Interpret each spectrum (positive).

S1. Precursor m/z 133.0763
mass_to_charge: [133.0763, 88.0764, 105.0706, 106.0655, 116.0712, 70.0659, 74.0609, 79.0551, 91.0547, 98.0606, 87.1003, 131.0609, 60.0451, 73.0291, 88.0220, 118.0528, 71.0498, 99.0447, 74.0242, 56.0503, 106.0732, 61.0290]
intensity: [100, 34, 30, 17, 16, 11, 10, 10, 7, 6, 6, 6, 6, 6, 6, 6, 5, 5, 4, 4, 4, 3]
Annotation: Likely formula C8H8N2 ([M+H]+, ion C8H9N2+). Retention time: 195 s.

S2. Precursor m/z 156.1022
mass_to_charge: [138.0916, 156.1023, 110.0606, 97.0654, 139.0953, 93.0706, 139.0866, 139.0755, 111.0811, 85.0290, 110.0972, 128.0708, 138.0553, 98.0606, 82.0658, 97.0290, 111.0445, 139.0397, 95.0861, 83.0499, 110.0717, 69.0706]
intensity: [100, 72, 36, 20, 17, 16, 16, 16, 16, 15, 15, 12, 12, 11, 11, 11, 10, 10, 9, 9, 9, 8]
ion: ["C8H12NO+ (H2O lost)", "precursor", "C6H8NO+ (C2H6O lost)", "C6H9O+ (C2H5NO lost)", null, "C7H9+ (CH5NO2 lost)", null, "C8H11O2+ (NH3 lost)", "C7H11O+ (CH3NO lost)", "C4H5O2+ (C4H9N lost)", "C7H12N+ (CH2O2 lost)", "C6H10NO2+ (C2H4 lost)", null, "C5H8NO+ (C3H6O lost)", "C5H8N+ (C3H6O2 lost)", "C5H5O2+ (C3H9N lost)", "C6H7O2+ (C2H7N lost)", null, "C7H11+ (CH3NO2 lost)", "C5H7O+ (C3H7NO lost)", null, "C5H9+ (C3H5NO2 lost)"]
Annotation: Ion formula C8H14NO2+; adduct and structure open. A better scan would help confirm this. (p = 0.97). Retention time: 197 s.

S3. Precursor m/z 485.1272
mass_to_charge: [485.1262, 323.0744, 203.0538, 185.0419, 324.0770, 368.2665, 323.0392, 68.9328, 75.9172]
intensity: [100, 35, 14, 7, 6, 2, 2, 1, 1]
ion: ["precursor", "C13H16NaO8+", "C6H12NaO6+", "C6H10NaO5+", null, null, "C12H12NaO9+", null, null]
Annotation: Likely O=C(OCC1OC(OC2(CO)OC(CO)C(O)C2O)C(O)C(O)C1O)c1ccc(O)cc1 or a close isomer (C19H26O13, [M+Na]+). Class: Organooxygen compounds. (p = 0.71). Retention time: 196 s.
Chance of each structure for C19H26O13 [M+Na]+: O=C(OCC1OC(OC2(CO)OC(CO)C(O)C2O)C(O)C(O)C1O)c1ccc(O)cc1, p=0.13; O=C(OCC1OC(OC2(CO)OC(CO)C(O)C2O)C(O)C(O)C1O)c1ccccc1O, p=0.04; O=C(OC1C(CO)OC(CO)(OC2OC(CO)C(O)C(O)C2O)C1O)c1ccc(O)cc1, p=0.04; O=C(OC1C(CO)OC(OC2(CO)OC(CO)C(O)C2O)C(O)C1O)c1ccc(O)cc1, p=0.04; O=C(OC1C(OC2(CO)OC(CO)C(O)C2O)OC(CO)C(O)C1O)c1ccc(O)cc1, p=0.03; other, p=0.72

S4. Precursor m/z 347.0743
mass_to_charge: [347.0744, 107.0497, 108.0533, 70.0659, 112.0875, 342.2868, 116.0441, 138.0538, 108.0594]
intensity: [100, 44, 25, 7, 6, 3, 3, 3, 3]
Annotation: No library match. No confident formula. Small ions: 112.0875 C5H10N3+, 107.0497 C7H7O+. Retention time: 196 s.

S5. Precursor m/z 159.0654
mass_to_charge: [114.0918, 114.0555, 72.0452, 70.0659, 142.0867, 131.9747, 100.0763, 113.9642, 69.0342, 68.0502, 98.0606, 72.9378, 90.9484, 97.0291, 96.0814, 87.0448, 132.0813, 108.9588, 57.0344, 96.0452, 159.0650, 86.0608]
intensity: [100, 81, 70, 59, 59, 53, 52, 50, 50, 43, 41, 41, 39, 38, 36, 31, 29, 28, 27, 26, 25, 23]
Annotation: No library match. No confident formula. Small ions: 114.0555 C5H8NO2+, 98.0606 C5H8NO+, 97.0291 C5H5O2+, 96.0814 C6H10N+, 96.0452 C5H6NO+, 87.0448 C4H7O2+, 86.0608 C4H8NO+, 69.0342 C4H5O+, 68.0502 C4H6N+. Retention time: 195 s.

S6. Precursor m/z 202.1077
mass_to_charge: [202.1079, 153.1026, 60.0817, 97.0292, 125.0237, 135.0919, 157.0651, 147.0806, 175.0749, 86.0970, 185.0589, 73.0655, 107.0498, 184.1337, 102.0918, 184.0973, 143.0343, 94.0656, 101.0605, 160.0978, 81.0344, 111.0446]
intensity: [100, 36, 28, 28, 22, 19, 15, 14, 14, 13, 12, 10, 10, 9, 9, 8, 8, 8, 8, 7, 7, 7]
ion: ["precursor", null, "C3H10N+", "C5H5O2+", "C6H5O3+ (C3H11NO lost)", null, null, null, null, "C5H12N+", null, "C4H9O+", "C7H7O+ (C2H9NO3 lost)", null, "C5H12NO+", "C9H14NO3+ (H2O lost)", "C6H7O4+ (C3H9N lost)", "C6H8N+", "C5H9O2+", "C7H14NO3+ (C2H2O lost)", "C5H5O+", "C6H7O2+ (C3H9NO2 lost)"]
Annotation: Ion formula probably C9H16NO4+. (p = 0.84). Retention time: 193 s.

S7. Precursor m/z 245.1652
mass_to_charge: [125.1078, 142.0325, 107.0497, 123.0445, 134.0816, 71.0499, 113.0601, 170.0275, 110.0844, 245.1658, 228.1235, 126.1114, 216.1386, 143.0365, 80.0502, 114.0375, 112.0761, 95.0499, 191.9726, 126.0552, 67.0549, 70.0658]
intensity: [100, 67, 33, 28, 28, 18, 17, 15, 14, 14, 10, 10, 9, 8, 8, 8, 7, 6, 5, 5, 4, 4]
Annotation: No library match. No confident formula. Small ions: 125.1078 C7H13N2+, 112.0761 C6H10NO+, 107.0497 C7H7O+, 95.0499 C6H7O+, 80.0502 C5H6N+. Retention time: 193 s.

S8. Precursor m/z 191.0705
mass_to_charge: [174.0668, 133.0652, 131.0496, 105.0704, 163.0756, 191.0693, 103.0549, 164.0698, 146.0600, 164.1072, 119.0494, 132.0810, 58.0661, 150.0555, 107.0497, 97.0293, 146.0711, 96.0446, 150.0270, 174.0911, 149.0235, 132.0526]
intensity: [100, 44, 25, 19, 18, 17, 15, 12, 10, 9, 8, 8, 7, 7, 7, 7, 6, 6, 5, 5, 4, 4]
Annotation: Ion formula C11H11O3+; adduct and structure open. Retention time: 194 s.

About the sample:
Organism: Cyrtopodium glutiniferum
Instrument: Q Exactive Plus
Preparation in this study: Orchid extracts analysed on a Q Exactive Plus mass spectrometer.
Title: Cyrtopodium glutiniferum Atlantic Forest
